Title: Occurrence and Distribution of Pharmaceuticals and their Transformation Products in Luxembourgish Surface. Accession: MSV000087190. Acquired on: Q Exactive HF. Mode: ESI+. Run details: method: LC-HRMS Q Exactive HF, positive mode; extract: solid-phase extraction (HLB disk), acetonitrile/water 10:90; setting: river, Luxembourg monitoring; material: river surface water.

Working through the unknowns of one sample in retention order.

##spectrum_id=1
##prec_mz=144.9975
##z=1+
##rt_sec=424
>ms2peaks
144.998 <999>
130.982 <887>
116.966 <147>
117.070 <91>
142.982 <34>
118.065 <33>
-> Reads as inorganic or metal-containing ion. (p = 0.80)

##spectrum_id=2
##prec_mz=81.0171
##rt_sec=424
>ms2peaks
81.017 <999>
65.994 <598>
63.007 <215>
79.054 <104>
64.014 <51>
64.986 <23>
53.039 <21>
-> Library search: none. Formula: undetermined. Losses from the precursor: H2O to 63.007.

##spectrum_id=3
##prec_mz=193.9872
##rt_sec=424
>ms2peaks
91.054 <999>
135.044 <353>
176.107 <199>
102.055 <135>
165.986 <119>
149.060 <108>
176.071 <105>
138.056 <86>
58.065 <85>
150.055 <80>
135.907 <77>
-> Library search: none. Formula: undetermined.

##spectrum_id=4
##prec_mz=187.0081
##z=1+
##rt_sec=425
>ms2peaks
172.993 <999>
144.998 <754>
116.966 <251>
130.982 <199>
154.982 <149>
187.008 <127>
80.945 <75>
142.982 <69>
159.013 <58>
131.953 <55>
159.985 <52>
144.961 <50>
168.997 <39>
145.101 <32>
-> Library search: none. Formula: undetermined. Losses from the precursor: CH4O to 154.982, C2H2O to 144.998.

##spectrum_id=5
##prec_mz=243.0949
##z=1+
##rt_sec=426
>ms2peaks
180.063 <999> "C7H9F3NO+ loss of CH5NO2"
197.090 <272> "C7H12F3N2O+ loss of CH2O2"
243.095 <102> "precursor"
-> [M+H]+ of C8H13F3N2O3; best candidate, uncertain: N(6)-trifluoroacetyl-lysine, NC(CCCCNC(=O)C(F)(F)F)C(=O)O. Class: Carboxylic acids and derivatives. (p = 0.64).
Structure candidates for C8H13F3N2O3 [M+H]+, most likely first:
  64% N(6)-trifluoroacetyl-lysine, NC(CCCCNC(=O)C(F)(F)F)C(=O)O
  36% not listed

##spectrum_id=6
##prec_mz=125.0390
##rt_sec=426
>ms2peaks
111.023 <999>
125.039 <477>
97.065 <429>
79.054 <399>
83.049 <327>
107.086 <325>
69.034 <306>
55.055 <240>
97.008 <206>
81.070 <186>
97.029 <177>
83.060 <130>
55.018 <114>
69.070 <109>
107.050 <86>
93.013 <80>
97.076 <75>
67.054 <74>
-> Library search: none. Formula: undetermined. Losses from the precursor: C2H4 to 97.008.

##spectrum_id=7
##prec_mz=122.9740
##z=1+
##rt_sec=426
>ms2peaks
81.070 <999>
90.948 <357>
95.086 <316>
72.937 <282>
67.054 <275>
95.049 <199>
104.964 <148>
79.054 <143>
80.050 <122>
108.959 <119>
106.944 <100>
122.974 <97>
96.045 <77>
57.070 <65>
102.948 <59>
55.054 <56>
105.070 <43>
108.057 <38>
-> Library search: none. Formula: undetermined. Losses from the precursor: H2O to 104.964, CH4O to 90.948.

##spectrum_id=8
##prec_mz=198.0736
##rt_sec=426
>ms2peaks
85.065 <999> "C5H9O+"
140.073 <227>
180.063 <224>
67.054 <139> "C5H7+"
198.077 <128> "precursor"
181.067 <72>
57.070 <70> "C4H9+"
163.148 <51>
83.086 <46> "C6H11+"
165.979 <35>
152.069 <35>
-> Ion formula probably C9H12NO4+. (p = 0.88)

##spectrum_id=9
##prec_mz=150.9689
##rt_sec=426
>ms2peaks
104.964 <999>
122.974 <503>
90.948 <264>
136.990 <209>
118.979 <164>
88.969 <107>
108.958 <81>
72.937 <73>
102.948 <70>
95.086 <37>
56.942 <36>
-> Reads as inorganic or metal-containing ion. (p = 0.80)

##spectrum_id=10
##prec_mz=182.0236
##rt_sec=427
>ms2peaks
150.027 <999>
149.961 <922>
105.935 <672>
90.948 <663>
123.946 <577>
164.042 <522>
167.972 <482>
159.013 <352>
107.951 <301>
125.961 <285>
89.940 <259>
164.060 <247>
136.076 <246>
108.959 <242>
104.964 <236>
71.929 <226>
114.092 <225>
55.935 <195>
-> Likely iron adduct ion: FeC4H14O4+. (p = 0.94)

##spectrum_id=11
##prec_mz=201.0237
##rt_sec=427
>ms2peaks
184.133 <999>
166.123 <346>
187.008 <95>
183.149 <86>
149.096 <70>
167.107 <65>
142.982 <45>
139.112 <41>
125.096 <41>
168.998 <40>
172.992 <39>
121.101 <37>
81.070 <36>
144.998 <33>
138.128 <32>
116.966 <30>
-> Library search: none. Formula: undetermined.

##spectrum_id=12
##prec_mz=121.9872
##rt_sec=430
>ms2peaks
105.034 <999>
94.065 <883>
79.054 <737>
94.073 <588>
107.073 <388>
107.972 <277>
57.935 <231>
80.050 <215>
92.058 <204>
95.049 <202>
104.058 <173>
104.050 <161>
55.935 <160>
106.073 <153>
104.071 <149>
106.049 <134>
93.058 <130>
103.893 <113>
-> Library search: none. Formula: undetermined.

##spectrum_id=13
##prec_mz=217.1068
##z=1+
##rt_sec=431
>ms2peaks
155.070 <999> "C8H11O3+ loss of C2H6O2"
217.107 <596> "precursor"
173.081 <268> "C8H13O4+ loss of C2H4O"
111.044 <253> "C6H7O2+"
188.925 <221>
202.941 <92>
129.055 <88> "C6H9O3+ loss of C4H8O2"
199.097 <67> "C10H15O4+ loss of H2O"
83.086 <62> "C6H11+"
83.049 <59> "C5H7O+"
184.930 <48>
170.914 <47>
55.054 <47> "C4H7+"
85.065 <43> "C5H9O+"
157.018 <41>
101.060 <41> "C5H9O2+"
127.075 <40> "C7H11O2+ loss of C3H6O3"
89.060 <36>
-> Ion C10H17O5+, likely [M+H]+ of C10H16O5; structure open. (p = 0.80).
Structure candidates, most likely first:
  21% Lactone G (AA-DEG), O=C1CCCCC(=O)OCCOCCO1 as [M+H]+
  6% bis(2-hydroxyethyl) hexanedioate, O=C(CCCCC(=O)OCCO)OCCO as [M+H-H2O]+
  73% not listed

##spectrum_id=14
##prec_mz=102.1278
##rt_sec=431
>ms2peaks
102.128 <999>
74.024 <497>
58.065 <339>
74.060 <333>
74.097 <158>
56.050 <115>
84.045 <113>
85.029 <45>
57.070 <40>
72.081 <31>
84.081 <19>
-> Ion C6H16N+, likely [M+H]+ of C6H15N; structure open.

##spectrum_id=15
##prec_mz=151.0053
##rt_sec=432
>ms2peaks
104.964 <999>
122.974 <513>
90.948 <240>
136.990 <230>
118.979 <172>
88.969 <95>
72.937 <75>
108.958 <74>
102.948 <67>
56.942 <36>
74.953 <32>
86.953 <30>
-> Reads as inorganic or metal-containing ion. (p = 0.80)

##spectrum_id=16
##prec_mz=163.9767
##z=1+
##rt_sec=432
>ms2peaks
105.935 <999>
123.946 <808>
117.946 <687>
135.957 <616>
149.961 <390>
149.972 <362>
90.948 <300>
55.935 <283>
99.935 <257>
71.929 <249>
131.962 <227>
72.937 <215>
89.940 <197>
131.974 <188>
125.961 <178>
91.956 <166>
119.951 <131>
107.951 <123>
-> Reads as inorganic or metal-containing ion. (p = 0.80)

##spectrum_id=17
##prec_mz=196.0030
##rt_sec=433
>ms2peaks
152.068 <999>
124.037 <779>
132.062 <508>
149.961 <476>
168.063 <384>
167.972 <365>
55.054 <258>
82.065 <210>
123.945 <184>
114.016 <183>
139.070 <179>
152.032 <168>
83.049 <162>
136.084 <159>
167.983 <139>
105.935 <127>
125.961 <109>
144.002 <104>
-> Reads as inorganic or metal-containing ion. A better scan would help confirm this. (p = 0.78)

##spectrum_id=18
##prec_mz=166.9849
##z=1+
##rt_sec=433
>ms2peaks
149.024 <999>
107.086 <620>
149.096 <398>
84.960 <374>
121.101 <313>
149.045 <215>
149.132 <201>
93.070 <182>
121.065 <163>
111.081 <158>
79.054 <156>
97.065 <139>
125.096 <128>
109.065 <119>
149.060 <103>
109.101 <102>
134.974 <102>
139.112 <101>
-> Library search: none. Formula: undetermined.

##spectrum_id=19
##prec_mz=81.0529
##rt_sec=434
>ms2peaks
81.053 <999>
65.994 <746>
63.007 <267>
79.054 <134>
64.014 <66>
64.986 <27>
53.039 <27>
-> Ion formula probably C5H6N+. The selected precursor is its M+1 isotope peak.

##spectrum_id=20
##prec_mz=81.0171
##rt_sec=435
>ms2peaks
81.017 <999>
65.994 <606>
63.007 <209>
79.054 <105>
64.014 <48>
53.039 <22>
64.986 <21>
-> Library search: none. Formula: undetermined. Losses from the precursor: H2O to 63.007.

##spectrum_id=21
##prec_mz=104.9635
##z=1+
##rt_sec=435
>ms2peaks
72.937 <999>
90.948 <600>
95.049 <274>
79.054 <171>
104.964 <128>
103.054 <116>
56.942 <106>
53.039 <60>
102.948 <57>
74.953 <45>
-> Likely iron adduct ion: FeCH5O2+. (p = 0.97)

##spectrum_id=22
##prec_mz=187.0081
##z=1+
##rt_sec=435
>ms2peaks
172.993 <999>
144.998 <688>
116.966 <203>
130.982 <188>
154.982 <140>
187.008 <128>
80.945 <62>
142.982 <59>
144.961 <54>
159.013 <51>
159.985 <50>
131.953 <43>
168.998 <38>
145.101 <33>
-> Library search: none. Formula: undetermined. Losses from the precursor: CH4O to 154.982, C2H2O to 144.998.

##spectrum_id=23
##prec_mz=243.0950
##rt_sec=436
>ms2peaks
180.063 <999> "C7H9F3NO+ loss of CH5NO2"
197.090 <288> "C7H12F3N2O+ loss of CH2O2"
243.095 <107> "precursor"
-> [M+H]+ of C8H13F3N2O3; best candidate, uncertain: N(6)-trifluoroacetyl-lysine, NC(CCCCNC(=O)C(F)(F)F)C(=O)O. (p = 0.64).
Structure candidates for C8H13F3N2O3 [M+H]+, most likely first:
  64% N(6)-trifluoroacetyl-lysine, NC(CCCCNC(=O)C(F)(F)F)C(=O)O
  36% not listed

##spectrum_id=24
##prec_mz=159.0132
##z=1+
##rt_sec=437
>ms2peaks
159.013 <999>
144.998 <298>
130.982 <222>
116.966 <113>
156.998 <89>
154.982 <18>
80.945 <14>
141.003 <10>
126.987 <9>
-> Reads as inorganic or metal-containing ion. A better scan would help confirm this. (p = 0.78)

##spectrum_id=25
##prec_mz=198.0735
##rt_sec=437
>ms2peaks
85.065 <999> "C5H9O+"
140.073 <303>
180.063 <216>
67.054 <155> "C5H7+"
181.067 <150>
198.077 <102> "precursor"
163.148 <69>
152.071 <51> "C8H10NO2+ loss of CH2O2"
165.978 <51>
57.070 <50> "C4H9+"
55.055 <32>
60.970 <31>
184.029 <31>
114.092 <31>
64.909 <30>
-> Ion formula probably C9H12NO4+. (p = 0.88)
